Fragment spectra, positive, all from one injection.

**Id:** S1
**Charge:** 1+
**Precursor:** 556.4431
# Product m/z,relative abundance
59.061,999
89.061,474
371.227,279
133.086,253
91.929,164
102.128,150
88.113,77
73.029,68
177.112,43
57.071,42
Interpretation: Ion formula probably C28H62NO9+. RT 3.8 min.

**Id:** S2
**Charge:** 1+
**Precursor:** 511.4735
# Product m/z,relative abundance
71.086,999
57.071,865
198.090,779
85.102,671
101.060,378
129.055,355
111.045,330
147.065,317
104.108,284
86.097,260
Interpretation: Low-mass fragments fit 104.108 C5H14NO+, 86.097 C5H12N+, 85.102 C6H13+, 71.086 C5H11+, 57.071 C4H9+. Possible markers: 104.108 (choline). RT 4.1 min.

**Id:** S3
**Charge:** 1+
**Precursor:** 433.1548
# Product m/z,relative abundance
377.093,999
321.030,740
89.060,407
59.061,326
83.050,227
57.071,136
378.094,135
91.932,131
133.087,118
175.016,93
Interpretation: Mass differences fit C4H8 to 377.093. Low-mass fragments fit 89.060 C4H9O2+, 59.061 C2H7N2+, 57.071 C4H9+. Possible markers: 89.060 (polyethylene glycol unit). RT 3.8 min.

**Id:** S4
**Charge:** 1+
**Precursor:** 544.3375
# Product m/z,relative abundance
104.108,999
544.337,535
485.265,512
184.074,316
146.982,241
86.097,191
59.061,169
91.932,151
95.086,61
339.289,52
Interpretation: C26H52NNaO7P+; most likely C26H52NO7P as [M+Na]+. No structure assigned. Likely class: Glycerophospholipids. Confidence 0.77. RT 4.2 min.
Fragment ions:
  544.337 precursor
  485.265 C23H43NaO7P+ (C3H9N lost)
  146.982 C2H5NaO4P+
  104.108 C5H14NO+
  95.086 C7H11+
  86.097 C5H12N+

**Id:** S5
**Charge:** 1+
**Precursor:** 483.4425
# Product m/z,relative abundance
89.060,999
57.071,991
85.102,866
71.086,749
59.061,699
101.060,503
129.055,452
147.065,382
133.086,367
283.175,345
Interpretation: C30H59O4+; most likely C30H58O4 as [M+H]+. No structure assigned. Likely class: Fatty Acyls. Confidence 0.76. RT 4.0 min.
Fragment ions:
  147.065 C6H11O4+
  129.055 C6H9O3+
  101.060 C5H9O2+
  85.102 C6H13+
  71.086 C5H11+
  57.071 C4H9+
Possible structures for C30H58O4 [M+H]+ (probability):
  bis(10-methylundecyl) hexanedioate, CC(C)CCCCCCCCCOC(=O)CCCCC(=O)OCCCCCCCCCC(C)C (7%)
  didodecyl hexanedioate, CCCCCCCCCCCCOC(=O)CCCCC(=O)OCCCCCCCCCCCC (4%)
  something else (89%)

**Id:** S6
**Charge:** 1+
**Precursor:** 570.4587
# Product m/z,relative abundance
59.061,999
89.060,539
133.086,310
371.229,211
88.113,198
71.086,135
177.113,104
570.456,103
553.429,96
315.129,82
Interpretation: Ion formula probably C29H64NO9+. Confidence 0.61. RT 4.0 min.
Fragment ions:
  570.456 precursor
  371.229 C16H35O9+
  177.113 C8H17O4+
  133.086 C6H13O3+
  89.060 C4H9O2+
  71.086 C5H11+
Possible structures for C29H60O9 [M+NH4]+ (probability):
  CCCCCCCCCCCC(C)OCCOCCOCCOCCOCCOCCOCCOCCO (16%)
  CCCCCCCCCCCCCOCCOCCOCCOCCOCCOCCOCCOCCO (16%)
  something else (68%)

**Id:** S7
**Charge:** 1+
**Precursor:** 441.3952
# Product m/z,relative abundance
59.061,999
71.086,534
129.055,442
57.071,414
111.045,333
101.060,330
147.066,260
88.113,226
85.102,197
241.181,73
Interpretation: C27H53O4+; most likely C27H52O4 as [M+H]+. No structure assigned. Likely class: Fatty Acyls. Confidence 0.90. RT 3.9 min.
Fragment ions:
  241.181 C14H25O3+
  147.066 C6H11O4+
  129.055 C6H9O3+
  111.045 C6H7O2+
  101.060 C5H9O2+
  85.102 C6H13+
  71.086 C5H11+
  57.071 C4H9+
Possible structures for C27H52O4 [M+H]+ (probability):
  CCCCCCCCCCCCCOC(=O)CCCCC(=O)OCCCCCCCC (in silico) (14%)
  something else (86%)

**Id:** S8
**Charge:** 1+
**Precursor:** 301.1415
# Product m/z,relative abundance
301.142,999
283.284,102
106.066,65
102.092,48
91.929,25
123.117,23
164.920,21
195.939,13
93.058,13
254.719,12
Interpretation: Low-mass fragments fit 106.066 C7H8N+. RT 4.0 min.

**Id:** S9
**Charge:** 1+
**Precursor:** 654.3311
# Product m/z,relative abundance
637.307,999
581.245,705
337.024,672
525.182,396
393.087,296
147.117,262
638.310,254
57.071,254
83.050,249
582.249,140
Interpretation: Tentatively CC(C)(C)c1ccc(OP2(=O)OCC3(CO2)COP(=O)(Oc2ccc(C(C)(C)C)cc2C(C)(C)C)OC3)c(C(C)(C)C)c1 (C33H50O8P2, [M+NH4]+). Confidence 0.64. RT 4.2 min.
Fragment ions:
  637.307 C33H51O8P2+ (NH3 lost)
  581.245 C29H43O8P2+ (C4H11N lost)
  525.182 C25H35O8P2+
  393.087 C15H23O8P2+
  147.117 C11H15+
  83.050 C5H7O+
  57.071 C4H9+
Possible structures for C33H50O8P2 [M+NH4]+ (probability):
  CC(C)(C)c1ccc(OP2(=O)OCC3(CO2)COP(=O)(Oc2ccc(C(C)(C)C)cc2C(C)(C)C)OC3)c(C(C)(C)C)c1 (64%)
  something else (36%)

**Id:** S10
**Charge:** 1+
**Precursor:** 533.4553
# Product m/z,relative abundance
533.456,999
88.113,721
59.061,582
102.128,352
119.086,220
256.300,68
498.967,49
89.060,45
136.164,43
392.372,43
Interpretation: Composition C32H62NaO4+; not identified further. Another ion of the same compound would help confirm this. Some main peaks are unassigned, so the spectrum may be mixed. RT 4.2 min.

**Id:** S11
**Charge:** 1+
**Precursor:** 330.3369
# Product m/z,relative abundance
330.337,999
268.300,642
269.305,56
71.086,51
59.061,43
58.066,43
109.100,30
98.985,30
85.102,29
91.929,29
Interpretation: C20H44NO2+; most likely C20H43NO2 as [M+H]+. No structure assigned. Confidence 0.82. RT 4.0 min.
Fragment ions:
  330.337 precursor
  268.300 C18H38N+ (C2H6O2 lost)
  85.102 C6H13+
  71.086 C5H11+
  58.066 C3H8N+
Possible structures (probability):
  eicosanoate, CCCCCCCCCCCCCCCCCCCC(=O)O as [M+NH4]+ (9%)
  CCCCCCCCCCCCCCCCCCN(O)C(C)O as [M+H]+ (5%)
  something else (86%)

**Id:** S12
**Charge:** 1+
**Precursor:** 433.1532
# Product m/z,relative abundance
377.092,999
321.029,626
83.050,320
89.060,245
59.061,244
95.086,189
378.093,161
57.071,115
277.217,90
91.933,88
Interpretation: Mass differences fit C4H8 to 377.092. Low-mass fragments fit 95.086 C7H11+, 89.060 C4H9O2+, 59.061 C2H7N2+, 57.071 C4H9+. Possible markers: 89.060 (polyethylene glycol unit). Formula candidates: C21H26N2O6P+ (74% of fragment height); C19H29O9S+ (72% of fragment height). RT 4.2 min.

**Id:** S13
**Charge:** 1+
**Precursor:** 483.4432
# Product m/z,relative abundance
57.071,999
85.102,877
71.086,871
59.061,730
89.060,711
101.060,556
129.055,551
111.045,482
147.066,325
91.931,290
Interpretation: C30H59O4+; most likely C30H58O4 as [M+H]+. No structure assigned. Likely class: Fatty Acyls. Confidence 0.76. RT 3.9 min.
Fragment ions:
  147.066 C6H11O4+
  129.055 C6H9O3+
  111.045 C6H7O2+
  101.060 C5H9O2+
  85.102 C6H13+
  71.086 C5H11+
  57.071 C4H9+
Possible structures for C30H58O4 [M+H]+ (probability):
  bis(10-methylundecyl) hexanedioate, CC(C)CCCCCCCCCOC(=O)CCCCC(=O)OCCCCCCCCCC(C)C (7%)
  didodecyl hexanedioate, CCCCCCCCCCCCOC(=O)CCCCC(=O)OCCCCCCCCCCCC (4%)
  something else (89%)

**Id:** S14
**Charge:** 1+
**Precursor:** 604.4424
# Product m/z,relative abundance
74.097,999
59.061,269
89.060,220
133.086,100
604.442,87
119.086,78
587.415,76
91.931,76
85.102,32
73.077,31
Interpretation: Ion formula probably C32H62NO9+. Confidence 0.79. RT 3.8 min.
Fragment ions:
  604.442 precursor
  587.415 C32H59O9+ (NH3 lost)
  119.086 C9H11+

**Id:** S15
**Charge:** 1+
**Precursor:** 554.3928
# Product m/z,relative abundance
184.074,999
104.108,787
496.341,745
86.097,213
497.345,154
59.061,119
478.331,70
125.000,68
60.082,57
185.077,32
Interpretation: C26H57N3O7P+; most likely C26H53N2O7P as [M+NH4]+. No structure assigned. Confidence 0.72. RT 4.0 min.
Fragment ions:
  496.341 C24H51NO7P+ (C2H6N2 lost)
  478.331 C24H49NO6P+ (C2H8N2O lost)
  104.108 C5H14NO+
  86.097 C5H12N+
  60.082 C3H10N+
  59.061 C2H7N2+

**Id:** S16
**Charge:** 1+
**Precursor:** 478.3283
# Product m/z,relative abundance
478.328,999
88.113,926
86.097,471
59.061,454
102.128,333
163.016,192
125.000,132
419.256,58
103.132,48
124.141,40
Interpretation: Tentatively the lipid LPC 16:0 (C24H50NO7P, [M+H-H2O]+). Confidence 0.62. RT 3.8 min.
Fragment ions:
  478.328 precursor
  419.256 C21H40O6P+ (C3H9N lost)
  163.016 C5H8O4P+
  125.000 C2H6O4P+
  102.128 C6H16N+
  88.113 C5H14N+
  86.097 C5H12N+

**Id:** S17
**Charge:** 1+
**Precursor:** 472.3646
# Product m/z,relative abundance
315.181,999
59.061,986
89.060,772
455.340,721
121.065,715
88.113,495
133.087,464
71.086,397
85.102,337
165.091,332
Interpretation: Ion formula probably C26H50NO6+. Confidence 0.74. RT 3.7 min.
Fragment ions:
  455.340 C26H47O6+ (NH3 lost)
  315.181 C16H27O6+
  165.091 C10H13O2+
  121.065 C8H9O+
  85.102 C6H13+
  71.086 C5H11+

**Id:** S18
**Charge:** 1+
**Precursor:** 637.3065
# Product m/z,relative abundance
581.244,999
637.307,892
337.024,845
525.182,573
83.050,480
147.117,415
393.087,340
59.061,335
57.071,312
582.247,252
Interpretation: Ion formula probably C33H51O8P2+. Confidence 0.66. RT 4.1 min.
Fragment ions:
  637.307 precursor
  581.244 C29H43O8P2+ (C4H8 lost)
  525.182 C25H35O8P2+
  393.087 C15H23O8P2+
  147.117 C11H15+
  83.050 C5H7O+
  57.071 C4H9+

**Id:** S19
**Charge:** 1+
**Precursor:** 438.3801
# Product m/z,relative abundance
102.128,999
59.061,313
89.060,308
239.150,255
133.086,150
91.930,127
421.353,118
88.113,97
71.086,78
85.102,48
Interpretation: Ion formula probably C23H52NO6+. Likely class: Organooxygen compounds. Confidence 0.76. RT 4.1 min.
Fragment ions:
  421.353 C23H49O6+ (NH3 lost)
  239.150 C10H23O6+
  85.102 C6H13+
  71.086 C5H11+

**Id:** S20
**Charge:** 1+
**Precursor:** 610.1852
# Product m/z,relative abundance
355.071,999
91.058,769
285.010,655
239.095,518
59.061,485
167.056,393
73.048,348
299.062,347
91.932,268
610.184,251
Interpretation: Likely siloxane background ion. Confidence 0.95. RT 4.1 min.

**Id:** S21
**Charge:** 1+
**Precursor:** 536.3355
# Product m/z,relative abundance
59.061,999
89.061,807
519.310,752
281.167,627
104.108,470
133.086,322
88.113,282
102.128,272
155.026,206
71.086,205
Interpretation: Ion formula probably C24H52NNaO8P+. Another ion of the same compound would help confirm this. Confidence 0.75. RT 3.8 min.
Fragment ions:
  519.310 C24H49NaO8P+ (NH3 lost)
  133.086 C6H13O3+
  104.108 C5H14NO+
  102.128 C6H16N+
  89.061 C4H9O2+
  88.113 C5H14N+
  71.086 C5H11+

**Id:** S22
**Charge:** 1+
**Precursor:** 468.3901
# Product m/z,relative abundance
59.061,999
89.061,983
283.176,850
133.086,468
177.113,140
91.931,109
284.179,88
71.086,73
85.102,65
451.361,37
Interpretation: C24H54NO7+; most likely C24H50O7 as [M+NH4]+. No structure assigned. Likely class: Organooxygen compounds. Confidence 0.98. RT 3.9 min.
Fragment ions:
  283.176 C12H27O7+
  85.102 C6H13+
  71.086 C5H11+
Possible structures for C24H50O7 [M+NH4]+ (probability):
  Hexaethylene glycol monododecyl ether, CCCCCCCCCCCCOCCOCCOCCOCCOCCOCCO (18%)
  CCCCCCCCCCC(C)OCCOCCOCCOCCOCCOCCO (in silico) (5%)
  CC(C)CC(C)CC(CC(C)C)OCCOCCOCCOCCOCCOCCO (4%)
  something else (73%)

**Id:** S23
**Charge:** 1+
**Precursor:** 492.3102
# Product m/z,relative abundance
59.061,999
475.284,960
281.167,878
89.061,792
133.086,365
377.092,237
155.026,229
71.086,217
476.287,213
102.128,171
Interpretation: Ion formula probably C25H47ClNO6+. Confidence 0.69. RT 3.8 min.
Fragment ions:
  475.284 C25H44ClO6+ (NH3 lost)
  155.026 C8H8ClO+
  71.086 C5H11+
Possible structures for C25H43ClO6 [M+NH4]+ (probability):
  CCCCCCCCCc1ccc(OCCOCCOCCOCCOCCO)c(Cl)c1 (in silico) (7%)
  CCCCCCC(C)(C)c1ccc(OCCOCCOCCOCCOCCO)c(Cl)c1 (in silico) (5%)
  something else (88%)

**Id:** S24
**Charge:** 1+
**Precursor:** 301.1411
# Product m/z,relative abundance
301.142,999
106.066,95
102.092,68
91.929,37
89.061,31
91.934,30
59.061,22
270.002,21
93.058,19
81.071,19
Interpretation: Low-mass fragments fit 106.066 C7H8N+, 89.061 C4H9O2+, 81.071 C6H9+, 59.061 C2H7N2+. Possible markers: 89.061 (polyethylene glycol unit). RT 3.9 min.

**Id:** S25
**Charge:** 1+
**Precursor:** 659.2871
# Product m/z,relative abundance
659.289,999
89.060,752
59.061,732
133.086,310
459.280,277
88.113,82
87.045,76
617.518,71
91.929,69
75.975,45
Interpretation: Tentatively CC(C)(C)c1ccc(OP2(=O)OCC3(CO2)COP(=O)(Oc2ccc(C(C)(C)C)cc2C(C)(C)C)OC3)c(C(C)(C)C)c1 (C33H50O8P2, [M+Na]+). Another ion of the same compound would help confirm this. Confidence 0.60. RT 4.2 min.
Fragment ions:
  659.289 precursor
  87.045 C4H7O2+

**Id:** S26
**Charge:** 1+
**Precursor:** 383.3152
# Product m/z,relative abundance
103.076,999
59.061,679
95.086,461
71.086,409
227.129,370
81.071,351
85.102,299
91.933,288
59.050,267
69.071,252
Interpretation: Low-mass fragments fit 95.086 C7H11+, 85.102 C6H13+, 81.071 C6H9+, 71.086 C5H11+, 69.071 C5H9+, 59.061 C2H7N2+, 59.050 C3H7O+. RT 4.1 min.

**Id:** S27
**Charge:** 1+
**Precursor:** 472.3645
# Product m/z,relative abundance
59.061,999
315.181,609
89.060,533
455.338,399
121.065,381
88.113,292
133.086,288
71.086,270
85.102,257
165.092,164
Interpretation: Ion formula probably C26H50NO6+. Confidence 0.74. RT 4.0 min.
Fragment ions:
  455.338 C26H47O6+ (NH3 lost)
  315.181 C16H27O6+
  165.092 C10H13O2+
  121.065 C8H9O+
  85.102 C6H13+
  71.086 C5H11+

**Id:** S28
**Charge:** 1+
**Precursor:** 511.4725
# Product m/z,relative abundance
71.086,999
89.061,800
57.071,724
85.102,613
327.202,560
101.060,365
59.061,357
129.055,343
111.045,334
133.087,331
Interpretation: Ion formula probably C32H63O4+. Likely class: Fatty Acyls. Confidence 0.83. RT 3.8 min.
Fragment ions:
  129.055 C6H9O3+
  111.045 C6H7O2+
  101.060 C5H9O2+
  85.102 C6H13+
  71.086 C5H11+
  57.071 C4H9+

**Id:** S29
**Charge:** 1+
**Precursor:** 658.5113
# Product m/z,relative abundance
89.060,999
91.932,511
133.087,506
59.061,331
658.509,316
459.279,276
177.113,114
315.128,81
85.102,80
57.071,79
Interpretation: Ion formula probably C33H72NO11+. Likely class: Organooxygen compounds. Confidence 0.72. RT 3.8 min.
Fragment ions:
  658.509 precursor
  459.279 C20H43O11+
  177.113 C8H17O4+
  133.087 C6H13O3+
  89.060 C4H9O2+
  85.102 C6H13+
  57.071 C4H9+
Possible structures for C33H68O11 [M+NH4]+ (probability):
  C13-Alcohol-10-ethoxylate, CCCCCCCCCCCCCOCCOCCOCCOCCOCCOCCOCCOCCOCCOCCO (22%)
  CCCCCCCCCCCC(C)OCCOCCOCCOCCOCCOCCOCCOCCOCCOCCO (16%)
  something else (62%)

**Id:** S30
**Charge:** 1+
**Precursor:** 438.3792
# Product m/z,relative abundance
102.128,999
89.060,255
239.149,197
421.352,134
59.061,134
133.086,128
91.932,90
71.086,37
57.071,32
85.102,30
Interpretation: Ion formula probably C23H52NO6+. Likely class: Organooxygen compounds. Confidence 0.76. RT 3.9 min.
Fragment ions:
  421.352 C23H49O6+ (NH3 lost)
  239.149 C10H23O6+

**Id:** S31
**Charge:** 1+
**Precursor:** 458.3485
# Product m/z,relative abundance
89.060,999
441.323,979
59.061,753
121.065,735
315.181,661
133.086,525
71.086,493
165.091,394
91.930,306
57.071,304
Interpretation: [M+NH4]+ of C25H44O6; a weak lead is CCCCCCC(C)(C)c1ccc(OCCOCCOCCOCCOCCO)cc1 or something close to it. Confidence 0.51. RT 3.7 min.
Fragment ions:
  441.323 C25H45O6+ (NH3 lost)
  315.181 C16H27O6+
  165.091 C10H13O2+
  121.065 C8H9O+
  71.086 C5H11+
  57.071 C4H9+
Possible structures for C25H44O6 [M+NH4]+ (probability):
  CCCCCCC(C)(C)c1ccc(OCCOCCOCCOCCOCCO)cc1 (19%)
  CCCCCCCCCc1ccc(OCCOCCOCCOCCOCCO)cc1 (16%)
  something else (65%)

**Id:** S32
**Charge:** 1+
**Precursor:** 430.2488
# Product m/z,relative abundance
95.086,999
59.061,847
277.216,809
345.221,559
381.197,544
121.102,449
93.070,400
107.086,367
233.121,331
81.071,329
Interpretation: Low-mass fragments fit 121.102 C9H13+, 107.086 C8H11+, 95.086 C7H11+, 93.070 C7H9+, 81.071 C6H9+, 59.061 C2H7N2+. Formula candidates: C27H32N3O2+ (89% of fragment height). RT 4.0 min.

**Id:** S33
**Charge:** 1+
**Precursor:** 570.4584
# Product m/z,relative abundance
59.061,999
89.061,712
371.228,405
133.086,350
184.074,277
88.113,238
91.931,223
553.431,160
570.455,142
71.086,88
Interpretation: Ion formula probably C29H64NO9+. Confidence 0.61. RT 3.8 min.
Fragment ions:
  570.455 precursor
  553.431 C29H61O9+ (NH3 lost)
  371.228 C16H35O9+
  133.086 C6H13O3+
  89.061 C4H9O2+
  71.086 C5H11+

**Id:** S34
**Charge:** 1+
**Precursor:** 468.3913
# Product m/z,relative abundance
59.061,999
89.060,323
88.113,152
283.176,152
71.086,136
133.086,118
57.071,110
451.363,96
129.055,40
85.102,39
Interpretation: Ion formula probably C24H54NO7+. Some main peaks are unassigned, so the spectrum may be mixed. RT 4.1 min.

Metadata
Sample origin: Homo sapiens
MS platform: Q-Exactive
Preparation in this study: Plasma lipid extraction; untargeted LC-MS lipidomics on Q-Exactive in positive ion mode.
Clinical group: early-stage lung cancer
Material: plasma
Method: positive mode LC-MS, Q-Exactive
Dataset: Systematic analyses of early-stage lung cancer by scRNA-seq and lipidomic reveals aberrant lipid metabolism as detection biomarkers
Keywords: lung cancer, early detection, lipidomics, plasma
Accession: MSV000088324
